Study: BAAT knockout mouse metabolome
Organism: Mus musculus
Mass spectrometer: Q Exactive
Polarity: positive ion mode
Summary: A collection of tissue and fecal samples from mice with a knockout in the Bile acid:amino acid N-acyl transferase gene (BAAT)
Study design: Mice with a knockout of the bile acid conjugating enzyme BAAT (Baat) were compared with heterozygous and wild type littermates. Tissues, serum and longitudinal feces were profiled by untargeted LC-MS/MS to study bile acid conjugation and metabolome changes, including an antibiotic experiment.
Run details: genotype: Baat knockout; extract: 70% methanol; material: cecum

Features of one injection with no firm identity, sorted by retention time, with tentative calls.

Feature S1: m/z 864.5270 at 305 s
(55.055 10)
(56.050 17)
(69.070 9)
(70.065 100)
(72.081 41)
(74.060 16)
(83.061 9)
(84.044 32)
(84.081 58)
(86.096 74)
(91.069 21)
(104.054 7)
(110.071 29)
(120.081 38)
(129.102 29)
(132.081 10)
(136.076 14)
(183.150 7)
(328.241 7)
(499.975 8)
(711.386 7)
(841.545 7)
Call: Fragments with one fitting formula: 136.076 C8H10NO+, 132.081 C9H10N+, 129.102 C6H13N2O+, 120.081 C8H10N+, 110.071 C5H8N3+, 86.096 C5H12N+, 84.081 C5H10N+, 84.044 C4H6NO+, 83.061 C4H7N2+, 74.060 C3H8NO+, 72.081 C4H10N+, 70.065 C4H8N+, 69.070 C5H9+, 56.050 C3H6N+, 55.055 C4H7+. Often a marker: 120.081 (phenylalanine immonium), 110.071 (histidine immonium), 86.096 (leucine or isoleucine immonium); isomers are possible.

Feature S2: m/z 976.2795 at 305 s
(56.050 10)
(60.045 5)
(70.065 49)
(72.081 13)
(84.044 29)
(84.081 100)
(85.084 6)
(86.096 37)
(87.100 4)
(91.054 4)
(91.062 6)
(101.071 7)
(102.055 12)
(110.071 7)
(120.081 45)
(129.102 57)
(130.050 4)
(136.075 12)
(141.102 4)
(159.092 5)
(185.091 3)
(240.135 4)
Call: Fragments with one fitting formula: 136.075 C8H10NO+, 129.102 C6H13N2O+, 120.081 C8H10N+, 110.071 C5H8N3+, 102.055 C4H8NO2+, 101.071 C4H9N2O+, 86.096 C5H12N+, 84.081 C5H10N+, 84.044 C4H6NO+, 72.081 C4H10N+, 70.065 C4H8N+, 56.050 C3H6N+. Often a marker: 120.081 (phenylalanine immonium), 86.096 (leucine or isoleucine immonium), 84.081 (lysine or pipecolate immonium); isomers are possible.

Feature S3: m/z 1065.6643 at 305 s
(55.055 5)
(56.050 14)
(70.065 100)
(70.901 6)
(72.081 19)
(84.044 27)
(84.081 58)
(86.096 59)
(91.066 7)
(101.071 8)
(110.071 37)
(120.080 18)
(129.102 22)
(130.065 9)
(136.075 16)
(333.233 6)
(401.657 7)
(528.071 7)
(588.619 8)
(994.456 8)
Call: Fragments with one fitting formula: 136.075 C8H10NO+, 130.065 C9H8N+, 129.102 C6H13N2O+, 120.080 C8H10N+, 110.071 C5H8N3+, 101.071 C4H9N2O+, 86.096 C5H12N+, 84.081 C5H10N+, 84.044 C4H6NO+, 72.081 C4H10N+, 70.065 C4H8N+, 56.050 C3H6N+, 55.055 C4H7+. Often a marker: 136.075 (tyrosine immonium), 120.080 (phenylalanine immonium), 110.071 (histidine immonium); isomers are possible.

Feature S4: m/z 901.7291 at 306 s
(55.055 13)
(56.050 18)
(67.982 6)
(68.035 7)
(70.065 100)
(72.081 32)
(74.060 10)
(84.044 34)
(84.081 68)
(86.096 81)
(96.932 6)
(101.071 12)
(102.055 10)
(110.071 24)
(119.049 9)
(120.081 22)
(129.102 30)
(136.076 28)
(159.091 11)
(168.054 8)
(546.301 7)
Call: Fragments with one fitting formula: 159.091 C10H11N2+, 136.076 C8H10NO+, 129.102 C6H13N2O+, 120.081 C8H10N+, 110.071 C5H8N3+, 102.055 C4H8NO2+, 101.071 C4H9N2O+, 86.096 C5H12N+, 84.081 C5H10N+, 84.044 C4H6NO+, 74.060 C3H8NO+, 72.081 C4H10N+, 70.065 C4H8N+, 56.050 C3H6N+, 55.055 C4H7+. Often a marker: 136.076 (tyrosine immonium), 120.081 (phenylalanine immonium), 110.071 (histidine immonium); isomers are possible.

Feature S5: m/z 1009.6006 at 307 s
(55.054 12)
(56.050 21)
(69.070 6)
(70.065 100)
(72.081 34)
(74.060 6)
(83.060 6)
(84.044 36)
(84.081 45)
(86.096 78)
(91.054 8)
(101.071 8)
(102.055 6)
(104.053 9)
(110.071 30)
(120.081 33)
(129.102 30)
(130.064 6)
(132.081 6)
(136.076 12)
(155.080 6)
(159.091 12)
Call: Fragments with one fitting formula: 159.091 C10H11N2+, 136.076 C8H10NO+, 130.064 C9H8N+, 129.102 C6H13N2O+, 120.081 C8H10N+, 110.071 C5H8N3+, 102.055 C4H8NO2+, 101.071 C4H9N2O+, 91.054 C7H7+, 86.096 C5H12N+, 84.081 C5H10N+, 84.044 C4H6NO+, 83.060 C4H7N2+, 74.060 C3H8NO+, 72.081 C4H10N+, 70.065 C4H8N+, 69.070 C5H9+, 56.050 C3H6N+, 55.054 C4H7+. Often a marker: 120.081 (phenylalanine immonium), 110.071 (histidine immonium), 86.096 (leucine or isoleucine immonium); isomers are possible.

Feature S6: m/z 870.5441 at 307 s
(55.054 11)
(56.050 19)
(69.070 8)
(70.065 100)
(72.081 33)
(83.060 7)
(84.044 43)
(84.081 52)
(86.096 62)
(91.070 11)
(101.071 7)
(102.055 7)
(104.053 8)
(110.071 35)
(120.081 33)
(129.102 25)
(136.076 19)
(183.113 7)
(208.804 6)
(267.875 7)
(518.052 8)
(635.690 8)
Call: Fragments with one fitting formula: 136.076 C8H10NO+, 129.102 C6H13N2O+, 120.081 C8H10N+, 110.071 C5H8N3+, 102.055 C4H8NO2+, 101.071 C4H9N2O+, 86.096 C5H12N+, 84.081 C5H10N+, 84.044 C4H6NO+, 83.060 C4H7N2+, 72.081 C4H10N+, 70.065 C4H8N+, 69.070 C5H9+, 56.050 C3H6N+, 55.054 C4H7+. Often a marker: 136.076 (tyrosine immonium), 120.081 (phenylalanine immonium), 110.071 (histidine immonium); isomers are possible.

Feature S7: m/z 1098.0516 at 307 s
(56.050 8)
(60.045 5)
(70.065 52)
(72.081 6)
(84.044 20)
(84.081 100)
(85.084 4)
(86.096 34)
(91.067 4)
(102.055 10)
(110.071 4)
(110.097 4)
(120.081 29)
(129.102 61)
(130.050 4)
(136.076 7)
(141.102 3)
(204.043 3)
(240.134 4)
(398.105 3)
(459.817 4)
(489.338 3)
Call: Fragments with one fitting formula: 129.102 C6H13N2O+, 120.081 C8H10N+, 102.055 C4H8NO2+, 86.096 C5H12N+, 84.081 C5H10N+, 84.044 C4H6NO+, 72.081 C4H10N+, 70.065 C4H8N+, 56.050 C3H6N+. Often a marker: 120.081 (phenylalanine immonium), 86.096 (leucine or isoleucine immonium), 84.081 (lysine or pipecolate immonium); isomers are possible.

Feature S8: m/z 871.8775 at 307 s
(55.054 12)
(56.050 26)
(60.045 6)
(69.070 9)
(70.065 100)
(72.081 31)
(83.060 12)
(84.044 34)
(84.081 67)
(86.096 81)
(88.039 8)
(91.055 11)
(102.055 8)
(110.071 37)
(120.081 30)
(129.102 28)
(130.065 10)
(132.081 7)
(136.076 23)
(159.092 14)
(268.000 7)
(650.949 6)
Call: Fragments with one fitting formula: 159.092 C10H11N2+, 136.076 C8H10NO+, 132.081 C9H10N+, 130.065 C9H8N+, 129.102 C6H13N2O+, 120.081 C8H10N+, 110.071 C5H8N3+, 102.055 C4H8NO2+, 91.055 C7H7+, 88.039 C3H6NO2+, 86.096 C5H12N+, 84.081 C5H10N+, 84.044 C4H6NO+, 83.060 C4H7N2+, 72.081 C4H10N+, 70.065 C4H8N+, 69.070 C5H9+, 60.045 C2H6NO+, 56.050 C3H6N+, 55.054 C4H7+. Often a marker: 136.076 (tyrosine immonium), 120.081 (phenylalanine immonium), 110.071 (histidine immonium); isomers are possible.

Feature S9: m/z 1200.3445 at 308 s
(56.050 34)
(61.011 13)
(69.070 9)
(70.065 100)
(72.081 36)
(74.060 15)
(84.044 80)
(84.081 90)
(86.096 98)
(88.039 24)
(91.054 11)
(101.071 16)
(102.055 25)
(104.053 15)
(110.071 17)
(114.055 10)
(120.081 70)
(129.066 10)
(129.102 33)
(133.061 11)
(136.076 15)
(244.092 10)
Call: Fragments with one fitting formula: 136.076 C8H10NO+, 129.102 C6H13N2O+, 129.066 C5H9N2O2+, 120.081 C8H10N+, 114.055 C5H8NO2+, 110.071 C5H8N3+, 102.055 C4H8NO2+, 101.071 C4H9N2O+, 91.054 C7H7+, 88.039 C3H6NO2+, 86.096 C5H12N+, 84.081 C5H10N+, 84.044 C4H6NO+, 74.060 C3H8NO+, 72.081 C4H10N+, 70.065 C4H8N+, 69.070 C5H9+, 56.050 C3H6N+. Often a marker: 136.076 (tyrosine immonium), 120.081 (phenylalanine immonium), 110.071 (histidine immonium); isomers are possible.

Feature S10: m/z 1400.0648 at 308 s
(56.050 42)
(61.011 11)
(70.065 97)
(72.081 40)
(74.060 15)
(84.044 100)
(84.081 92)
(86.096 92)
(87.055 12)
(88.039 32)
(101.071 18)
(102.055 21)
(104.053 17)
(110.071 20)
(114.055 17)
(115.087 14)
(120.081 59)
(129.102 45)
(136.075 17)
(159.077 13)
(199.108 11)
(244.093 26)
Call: Fragments with one fitting formula: 159.077 C6H11N2O3+, 136.075 C8H10NO+, 129.102 C6H13N2O+, 120.081 C8H10N+, 115.087 C5H11N2O+, 114.055 C5H8NO2+, 110.071 C5H8N3+, 102.055 C4H8NO2+, 101.071 C4H9N2O+, 88.039 C3H6NO2+, 87.055 C3H7N2O+, 86.096 C5H12N+, 84.081 C5H10N+, 84.044 C4H6NO+, 74.060 C3H8NO+, 72.081 C4H10N+, 70.065 C4H8N+, 56.050 C3H6N+. Often a marker: 136.075 (tyrosine immonium), 120.081 (phenylalanine immonium), 110.071 (histidine immonium); isomers are possible.

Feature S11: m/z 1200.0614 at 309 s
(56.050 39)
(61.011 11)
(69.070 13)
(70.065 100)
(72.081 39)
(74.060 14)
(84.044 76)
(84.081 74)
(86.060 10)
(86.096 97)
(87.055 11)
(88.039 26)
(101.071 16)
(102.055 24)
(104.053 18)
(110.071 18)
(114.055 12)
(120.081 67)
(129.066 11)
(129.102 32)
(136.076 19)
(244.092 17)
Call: Fragments with one fitting formula: 136.076 C8H10NO+, 129.102 C6H13N2O+, 129.066 C5H9N2O2+, 120.081 C8H10N+, 114.055 C5H8NO2+, 110.071 C5H8N3+, 102.055 C4H8NO2+, 101.071 C4H9N2O+, 88.039 C3H6NO2+, 87.055 C3H7N2O+, 86.096 C5H12N+, 86.060 C4H8NO+, 84.081 C5H10N+, 84.044 C4H6NO+, 74.060 C3H8NO+, 72.081 C4H10N+, 70.065 C4H8N+, 69.070 C5H9+, 56.050 C3H6N+. Often a marker: 136.076 (tyrosine immonium), 120.081 (phenylalanine immonium), 110.071 (histidine immonium); isomers are possible.

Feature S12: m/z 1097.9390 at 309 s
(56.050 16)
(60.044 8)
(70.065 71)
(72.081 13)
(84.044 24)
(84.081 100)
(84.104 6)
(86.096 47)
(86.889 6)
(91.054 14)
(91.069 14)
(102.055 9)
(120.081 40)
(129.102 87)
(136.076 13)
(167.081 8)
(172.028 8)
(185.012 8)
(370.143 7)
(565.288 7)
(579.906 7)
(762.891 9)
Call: Fragments with one fitting formula: 167.081 C8H11N2O2+, 136.076 C8H10NO+, 129.102 C6H13N2O+, 120.081 C8H10N+, 102.055 C4H8NO2+, 91.054 C7H7+, 86.096 C5H12N+, 84.081 C5H10N+, 84.044 C4H6NO+, 72.081 C4H10N+, 70.065 C4H8N+, 60.044 C2H6NO+, 56.050 C3H6N+. Often a marker: 120.081 (phenylalanine immonium), 86.096 (leucine or isoleucine immonium), 84.081 (lysine or pipecolate immonium); isomers are possible.

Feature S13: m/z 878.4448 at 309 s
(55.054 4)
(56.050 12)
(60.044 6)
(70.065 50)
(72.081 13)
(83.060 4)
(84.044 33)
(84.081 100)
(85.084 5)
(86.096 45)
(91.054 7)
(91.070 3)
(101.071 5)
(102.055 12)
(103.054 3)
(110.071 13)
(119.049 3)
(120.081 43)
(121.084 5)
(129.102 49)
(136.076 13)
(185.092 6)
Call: Fragments with one fitting formula: 136.076 C8H10NO+, 129.102 C6H13N2O+, 120.081 C8H10N+, 110.071 C5H8N3+, 102.055 C4H8NO2+, 91.054 C7H7+, 86.096 C5H12N+, 84.081 C5H10N+, 84.044 C4H6NO+, 72.081 C4H10N+, 70.065 C4H8N+, 60.044 C2H6NO+, 56.050 C3H6N+. Often a marker: 120.081 (phenylalanine immonium), 86.096 (leucine or isoleucine immonium), 84.081 (lysine or pipecolate immonium); isomers are possible.

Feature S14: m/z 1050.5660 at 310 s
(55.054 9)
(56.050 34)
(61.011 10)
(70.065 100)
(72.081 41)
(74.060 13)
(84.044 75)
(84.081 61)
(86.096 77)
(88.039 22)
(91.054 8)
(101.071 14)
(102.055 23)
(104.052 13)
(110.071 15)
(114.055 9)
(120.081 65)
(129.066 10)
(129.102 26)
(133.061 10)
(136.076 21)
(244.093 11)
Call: Fragments with one fitting formula: 136.076 C8H10NO+, 129.102 C6H13N2O+, 129.066 C5H9N2O2+, 120.081 C8H10N+, 114.055 C5H8NO2+, 110.071 C5H8N3+, 102.055 C4H8NO2+, 101.071 C4H9N2O+, 91.054 C7H7+, 88.039 C3H6NO2+, 86.096 C5H12N+, 84.081 C5H10N+, 84.044 C4H6NO+, 74.060 C3H8NO+, 72.081 C4H10N+, 70.065 C4H8N+, 56.050 C3H6N+, 55.054 C4H7+. Often a marker: 136.076 (tyrosine immonium), 120.081 (phenylalanine immonium), 86.096 (leucine or isoleucine immonium); isomers are possible.

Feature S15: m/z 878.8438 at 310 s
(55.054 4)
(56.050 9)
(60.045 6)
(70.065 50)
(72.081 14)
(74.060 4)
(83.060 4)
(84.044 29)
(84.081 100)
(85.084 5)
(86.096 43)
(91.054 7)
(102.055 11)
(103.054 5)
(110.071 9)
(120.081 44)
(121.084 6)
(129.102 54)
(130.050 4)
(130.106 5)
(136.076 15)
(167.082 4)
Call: Fragments with one fitting formula: 136.076 C8H10NO+, 129.102 C6H13N2O+, 120.081 C8H10N+, 110.071 C5H8N3+, 103.054 C8H7+, 102.055 C4H8NO2+, 91.054 C7H7+, 86.096 C5H12N+, 84.081 C5H10N+, 84.044 C4H6NO+, 72.081 C4H10N+, 70.065 C4H8N+, 60.045 C2H6NO+, 56.050 C3H6N+. Often a marker: 120.081 (phenylalanine immonium), 86.096 (leucine or isoleucine immonium), 84.081 (lysine or pipecolate immonium); isomers are possible.

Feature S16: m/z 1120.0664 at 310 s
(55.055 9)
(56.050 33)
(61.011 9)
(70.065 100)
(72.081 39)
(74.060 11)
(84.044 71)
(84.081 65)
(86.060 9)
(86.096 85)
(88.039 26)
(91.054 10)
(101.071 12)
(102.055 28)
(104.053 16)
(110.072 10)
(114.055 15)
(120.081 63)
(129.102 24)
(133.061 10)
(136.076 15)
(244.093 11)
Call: Fragments with one fitting formula: 136.076 C8H10NO+, 129.102 C6H13N2O+, 120.081 C8H10N+, 114.055 C5H8NO2+, 110.072 C5H8N3+, 102.055 C4H8NO2+, 101.071 C4H9N2O+, 91.054 C7H7+, 88.039 C3H6NO2+, 86.096 C5H12N+, 86.060 C4H8NO+, 84.081 C5H10N+, 84.044 C4H6NO+, 74.060 C3H8NO+, 72.081 C4H10N+, 70.065 C4H8N+, 56.050 C3H6N+, 55.055 C4H7+. Often a marker: 120.081 (phenylalanine immonium), 86.096 (leucine or isoleucine immonium), 84.081 (lysine or pipecolate immonium); isomers are possible.

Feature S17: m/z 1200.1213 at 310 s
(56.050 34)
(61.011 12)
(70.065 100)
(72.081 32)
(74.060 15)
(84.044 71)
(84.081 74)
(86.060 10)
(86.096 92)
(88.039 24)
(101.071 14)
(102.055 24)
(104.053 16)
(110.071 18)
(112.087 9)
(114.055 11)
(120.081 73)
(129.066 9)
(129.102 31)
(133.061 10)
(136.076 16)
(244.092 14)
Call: Fragments with one fitting formula: 136.076 C8H10NO+, 129.102 C6H13N2O+, 129.066 C5H9N2O2+, 120.081 C8H10N+, 114.055 C5H8NO2+, 112.087 C5H10N3+, 110.071 C5H8N3+, 102.055 C4H8NO2+, 101.071 C4H9N2O+, 88.039 C3H6NO2+, 86.096 C5H12N+, 86.060 C4H8NO+, 84.081 C5H10N+, 84.044 C4H6NO+, 74.060 C3H8NO+, 72.081 C4H10N+, 70.065 C4H8N+, 56.050 C3H6N+. Often a marker: 136.076 (tyrosine immonium), 120.081 (phenylalanine immonium), 110.071 (histidine immonium); isomers are possible.

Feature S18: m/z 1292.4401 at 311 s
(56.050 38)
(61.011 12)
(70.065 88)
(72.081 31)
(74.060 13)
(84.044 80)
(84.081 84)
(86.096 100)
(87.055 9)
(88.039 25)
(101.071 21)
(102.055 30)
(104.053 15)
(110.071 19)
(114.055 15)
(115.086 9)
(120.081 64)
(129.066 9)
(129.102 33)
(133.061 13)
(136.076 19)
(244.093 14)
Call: Fragments with one fitting formula: 136.076 C8H10NO+, 129.102 C6H13N2O+, 129.066 C5H9N2O2+, 120.081 C8H10N+, 115.086 C5H11N2O+, 114.055 C5H8NO2+, 110.071 C5H8N3+, 102.055 C4H8NO2+, 101.071 C4H9N2O+, 88.039 C3H6NO2+, 87.055 C3H7N2O+, 86.096 C5H12N+, 84.081 C5H10N+, 84.044 C4H6NO+, 74.060 C3H8NO+, 72.081 C4H10N+, 70.065 C4H8N+, 56.050 C3H6N+. Often a marker: 136.076 (tyrosine immonium), 120.081 (phenylalanine immonium), 110.071 (histidine immonium); isomers are possible.

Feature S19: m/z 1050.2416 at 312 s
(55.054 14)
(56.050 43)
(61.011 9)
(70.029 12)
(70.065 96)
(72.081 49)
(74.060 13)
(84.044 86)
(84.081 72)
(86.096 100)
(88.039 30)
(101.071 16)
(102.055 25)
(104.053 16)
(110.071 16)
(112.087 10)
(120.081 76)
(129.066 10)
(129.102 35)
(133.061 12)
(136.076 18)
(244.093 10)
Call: Fragments with one fitting formula: 136.076 C8H10NO+, 129.102 C6H13N2O+, 129.066 C5H9N2O2+, 120.081 C8H10N+, 112.087 C5H10N3+, 110.071 C5H8N3+, 102.055 C4H8NO2+, 101.071 C4H9N2O+, 88.039 C3H6NO2+, 86.096 C5H12N+, 84.081 C5H10N+, 84.044 C4H6NO+, 74.060 C3H8NO+, 72.081 C4H10N+, 70.065 C4H8N+, 70.029 C3H4NO+, 56.050 C3H6N+, 55.054 C4H7+. Often a marker: 136.076 (tyrosine immonium), 120.081 (phenylalanine immonium), 110.071 (histidine immonium); isomers are possible.

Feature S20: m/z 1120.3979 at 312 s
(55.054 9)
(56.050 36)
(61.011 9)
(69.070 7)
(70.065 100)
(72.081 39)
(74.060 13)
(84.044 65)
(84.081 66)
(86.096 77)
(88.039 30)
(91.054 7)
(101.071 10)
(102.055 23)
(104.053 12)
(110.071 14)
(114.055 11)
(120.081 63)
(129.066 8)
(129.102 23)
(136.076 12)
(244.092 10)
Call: Fragments with one fitting formula: 136.076 C8H10NO+, 129.102 C6H13N2O+, 129.066 C5H9N2O2+, 120.081 C8H10N+, 114.055 C5H8NO2+, 110.071 C5H8N3+, 102.055 C4H8NO2+, 101.071 C4H9N2O+, 91.054 C7H7+, 88.039 C3H6NO2+, 86.096 C5H12N+, 84.081 C5H10N+, 84.044 C4H6NO+, 74.060 C3H8NO+, 72.081 C4H10N+, 70.065 C4H8N+, 69.070 C5H9+, 56.050 C3H6N+, 55.054 C4H7+. Often a marker: 120.081 (phenylalanine immonium), 86.096 (leucine or isoleucine immonium), 84.081 (lysine or pipecolate immonium); isomers are possible.

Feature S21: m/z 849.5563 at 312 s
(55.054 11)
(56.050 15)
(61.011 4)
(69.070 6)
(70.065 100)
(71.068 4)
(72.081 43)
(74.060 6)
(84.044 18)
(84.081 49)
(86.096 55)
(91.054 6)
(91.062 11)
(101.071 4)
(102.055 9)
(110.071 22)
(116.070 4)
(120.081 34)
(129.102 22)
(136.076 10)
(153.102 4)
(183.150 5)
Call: Fragments with one fitting formula: 136.076 C8H10NO+, 129.102 C6H13N2O+, 120.081 C8H10N+, 110.071 C5H8N3+, 102.055 C4H8NO2+, 91.054 C7H7+, 86.096 C5H12N+, 84.081 C5H10N+, 84.044 C4H6NO+, 74.060 C3H8NO+, 72.081 C4H10N+, 70.065 C4H8N+, 69.070 C5H9+, 56.050 C3H6N+, 55.054 C4H7+. Often a marker: 120.081 (phenylalanine immonium), 110.071 (histidine immonium), 86.096 (leucine or isoleucine immonium); isomers are possible.

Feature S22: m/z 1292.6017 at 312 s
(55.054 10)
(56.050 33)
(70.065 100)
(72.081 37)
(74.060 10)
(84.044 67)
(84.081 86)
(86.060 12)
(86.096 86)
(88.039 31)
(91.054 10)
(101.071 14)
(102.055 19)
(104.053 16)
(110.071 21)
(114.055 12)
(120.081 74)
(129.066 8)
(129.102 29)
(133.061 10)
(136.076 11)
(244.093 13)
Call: Fragments with one fitting formula: 136.076 C8H10NO+, 129.102 C6H13N2O+, 129.066 C5H9N2O2+, 120.081 C8H10N+, 114.055 C5H8NO2+, 110.071 C5H8N3+, 102.055 C4H8NO2+, 101.071 C4H9N2O+, 91.054 C7H7+, 88.039 C3H6NO2+, 86.096 C5H12N+, 86.060 C4H8NO+, 84.081 C5H10N+, 84.044 C4H6NO+, 74.060 C3H8NO+, 72.081 C4H10N+, 70.065 C4H8N+, 56.050 C3H6N+, 55.054 C4H7+. Often a marker: 120.081 (phenylalanine immonium), 110.071 (histidine immonium), 86.096 (leucine or isoleucine immonium); isomers are possible.
